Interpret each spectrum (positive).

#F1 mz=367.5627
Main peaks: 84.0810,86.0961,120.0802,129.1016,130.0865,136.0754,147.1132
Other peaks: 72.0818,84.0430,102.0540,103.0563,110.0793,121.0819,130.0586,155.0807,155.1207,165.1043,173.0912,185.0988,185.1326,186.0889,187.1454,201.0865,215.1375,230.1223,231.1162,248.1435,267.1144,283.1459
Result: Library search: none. No formula scored well. By mass alone: 147.1132 C6H15N2O2+, 86.0961 C5H12N+, 84.0810 C5H10N+, 72.0818 C4H10N+. Commonly read as 86.0961 (leucine or isoleucine immonium), 84.0810 (lysine or pipecolate immonium), though other structures fit. It comes off at 3.1 min.

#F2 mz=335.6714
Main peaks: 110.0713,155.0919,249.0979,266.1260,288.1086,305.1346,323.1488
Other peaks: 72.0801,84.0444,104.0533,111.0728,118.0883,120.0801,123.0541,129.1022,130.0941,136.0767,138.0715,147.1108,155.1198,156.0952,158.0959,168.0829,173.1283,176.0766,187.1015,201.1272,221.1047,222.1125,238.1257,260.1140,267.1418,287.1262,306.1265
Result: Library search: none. No formula scored well. By mass alone: 110.0713 C5H8N3+, 72.0801 C4H10N+. Commonly read as 110.0713 (histidine immonium), though other structures fit. It comes off at 2.6 min.

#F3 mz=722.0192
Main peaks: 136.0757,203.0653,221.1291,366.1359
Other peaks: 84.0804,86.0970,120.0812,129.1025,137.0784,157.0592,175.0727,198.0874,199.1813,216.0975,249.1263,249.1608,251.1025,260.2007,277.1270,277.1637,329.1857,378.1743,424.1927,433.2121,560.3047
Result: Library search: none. No formula scored well. By mass alone: 86.0970 C5H12N+, 84.0804 C5H10N+. It comes off at 4.2 min.

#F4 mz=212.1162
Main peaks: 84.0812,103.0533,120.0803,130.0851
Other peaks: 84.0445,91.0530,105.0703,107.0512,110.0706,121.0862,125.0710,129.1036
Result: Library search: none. No formula scored well. By mass alone: 84.0812 C5H10N+. Commonly read as 84.0812 (lysine or pipecolate immonium), though other structures fit. It comes off at 0.4 min.

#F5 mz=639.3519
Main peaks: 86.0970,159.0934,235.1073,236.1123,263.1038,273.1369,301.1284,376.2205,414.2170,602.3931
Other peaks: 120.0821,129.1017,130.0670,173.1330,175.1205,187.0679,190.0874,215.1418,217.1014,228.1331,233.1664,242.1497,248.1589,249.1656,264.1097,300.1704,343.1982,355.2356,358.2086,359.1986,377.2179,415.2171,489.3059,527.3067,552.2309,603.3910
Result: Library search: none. No formula scored well. By mass alone: 173.1330 C13H17+, 86.0970 C5H12N+. Commonly read as 86.0970 (leucine or isoleucine immonium), though other structures fit. It comes off at 4.3 min.

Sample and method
Sample origin: Mus musculus
MS platform: impact
Study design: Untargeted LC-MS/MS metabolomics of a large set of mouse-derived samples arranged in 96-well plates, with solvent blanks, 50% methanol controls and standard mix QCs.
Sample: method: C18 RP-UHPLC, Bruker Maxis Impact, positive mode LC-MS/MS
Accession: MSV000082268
